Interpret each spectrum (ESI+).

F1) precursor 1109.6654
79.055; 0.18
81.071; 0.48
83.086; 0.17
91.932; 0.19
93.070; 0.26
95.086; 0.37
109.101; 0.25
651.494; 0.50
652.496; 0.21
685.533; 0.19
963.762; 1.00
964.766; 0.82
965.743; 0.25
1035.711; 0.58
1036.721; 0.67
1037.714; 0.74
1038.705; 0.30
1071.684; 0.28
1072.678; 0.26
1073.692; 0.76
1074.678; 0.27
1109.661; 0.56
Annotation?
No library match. Formula: undetermined. Precursor loses HCl to 1073.692. Small ions: 109.101 C8H13+, 95.086 C7H11+, 93.070 C7H9+, 83.086 C6H11+, 81.071 C6H9+, 79.055 C6H7+. tR 879 s.

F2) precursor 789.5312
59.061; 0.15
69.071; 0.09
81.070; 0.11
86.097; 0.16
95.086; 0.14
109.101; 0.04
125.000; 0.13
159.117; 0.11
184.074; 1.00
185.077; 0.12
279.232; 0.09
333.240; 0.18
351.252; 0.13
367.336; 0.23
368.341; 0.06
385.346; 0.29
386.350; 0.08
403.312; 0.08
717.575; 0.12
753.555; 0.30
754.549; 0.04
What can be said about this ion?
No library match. Formula: undetermined. Precursor loses HCl to 753.555. Small ions: 159.117 C12H15+, 95.086 C7H11+, 86.097 C5H12N+, 81.070 C6H9+, 69.071 C5H9+, 59.061 C2H7N2+. tR 879 s.

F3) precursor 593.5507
57.071; 0.36 [C4H9+]
59.061; 0.10
67.055; 0.16 [C5H7+]
69.070; 0.11 [C5H9+]
71.086; 0.44 [C5H11+]
81.070; 0.24 [C6H9+]
83.086; 0.15 [C6H11+]
85.102; 0.24 [C6H13+]
88.112; 0.04
91.927; 0.08
91.934; 0.14
95.086; 0.35 [C7H11+]
97.102; 0.14 [C7H13+]
109.101; 0.13 [C8H13+]
123.117; 0.06 [C9H15+]
161.018; 0.04
309.328; 0.05
310.310; 0.27
425.062; 0.03
482.490; 0.04
522.156; 0.03
593.548; 1.00 [C38H73O4+ precursor]
Annotation?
Tentative composition C38H73O4+. tR 878 s.

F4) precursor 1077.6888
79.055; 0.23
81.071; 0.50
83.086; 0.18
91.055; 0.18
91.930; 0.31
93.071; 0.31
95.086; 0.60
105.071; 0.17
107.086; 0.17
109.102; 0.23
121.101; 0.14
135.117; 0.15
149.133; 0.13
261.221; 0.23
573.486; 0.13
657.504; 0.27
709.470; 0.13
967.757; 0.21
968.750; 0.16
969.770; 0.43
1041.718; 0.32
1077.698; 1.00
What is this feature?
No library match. Formula: undetermined. Precursor loses HCl to 1041.718. Small ions: 149.133 C11H17+, 135.117 C10H15+, 121.101 C9H13+, 109.102 C8H13+, 107.086 C8H11+, 105.071 C8H9+, 95.086 C7H11+, 93.071 C7H9+, 91.055 C7H7+, 83.086 C6H11+, 81.071 C6H9+, 79.055 C6H7+. Commonly read as 91.055 (benzyl or tropylium), though other structures fit. tR 877 s.

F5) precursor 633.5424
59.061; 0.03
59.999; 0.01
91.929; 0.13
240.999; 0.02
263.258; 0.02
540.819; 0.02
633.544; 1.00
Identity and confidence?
Ion formula C38H74NaO5+; adduct and structure open. This ion alone may not settle the call. tR 877 s.

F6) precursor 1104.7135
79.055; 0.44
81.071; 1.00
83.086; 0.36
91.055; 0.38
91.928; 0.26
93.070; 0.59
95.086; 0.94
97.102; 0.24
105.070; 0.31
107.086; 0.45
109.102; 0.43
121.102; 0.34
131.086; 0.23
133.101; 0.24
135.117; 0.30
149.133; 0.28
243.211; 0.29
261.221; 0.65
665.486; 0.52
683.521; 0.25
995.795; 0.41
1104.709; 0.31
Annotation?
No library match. Formula: undetermined. Small ions: 149.133 C11H17+, 135.117 C10H15+, 121.102 C9H13+, 109.102 C8H13+, 107.086 C8H11+, 105.070 C8H9+, 97.102 C7H13+, 95.086 C7H11+, 93.070 C7H9+, 91.055 C7H7+, 83.086 C6H11+, 81.071 C6H9+, 79.055 C6H7+. Commonly read as 91.055 (benzyl or tropylium), though other structures fit. tR 877 s.

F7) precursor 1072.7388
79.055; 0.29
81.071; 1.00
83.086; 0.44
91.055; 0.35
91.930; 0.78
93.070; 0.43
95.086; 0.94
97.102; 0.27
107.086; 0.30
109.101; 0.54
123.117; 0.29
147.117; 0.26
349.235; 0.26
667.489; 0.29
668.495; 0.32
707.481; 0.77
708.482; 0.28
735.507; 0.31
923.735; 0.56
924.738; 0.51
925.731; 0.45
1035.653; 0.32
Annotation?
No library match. Formula: undetermined. Small ions: 147.117 C11H15+, 123.117 C9H15+, 109.101 C8H13+, 107.086 C8H11+, 97.102 C7H13+, 95.086 C7H11+, 93.070 C7H9+, 91.055 C7H7+, 83.086 C6H11+, 81.071 C6H9+, 79.055 C6H7+. Commonly read as 91.055 (benzyl or tropylium), though other structures fit. tR 876 s.

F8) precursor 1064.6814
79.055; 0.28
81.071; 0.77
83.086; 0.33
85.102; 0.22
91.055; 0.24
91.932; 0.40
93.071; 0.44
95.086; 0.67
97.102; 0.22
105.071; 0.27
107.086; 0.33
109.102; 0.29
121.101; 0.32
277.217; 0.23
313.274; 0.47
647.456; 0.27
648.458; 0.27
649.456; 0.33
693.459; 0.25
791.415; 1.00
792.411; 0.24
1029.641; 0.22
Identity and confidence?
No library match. Formula: undetermined. Small ions: 109.102 C8H13+, 107.086 C8H11+, 105.071 C8H9+, 97.102 C7H13+, 95.086 C7H11+, 93.071 C7H9+, 91.055 C7H7+, 85.102 C6H13+, 83.086 C6H11+, 81.071 C6H9+, 79.055 C6H7+. Commonly read as 91.055 (benzyl or tropylium), though other structures fit. tR 877 s.

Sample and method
Organism: Homo sapiens
Instrument: Q-Exactive
Preparation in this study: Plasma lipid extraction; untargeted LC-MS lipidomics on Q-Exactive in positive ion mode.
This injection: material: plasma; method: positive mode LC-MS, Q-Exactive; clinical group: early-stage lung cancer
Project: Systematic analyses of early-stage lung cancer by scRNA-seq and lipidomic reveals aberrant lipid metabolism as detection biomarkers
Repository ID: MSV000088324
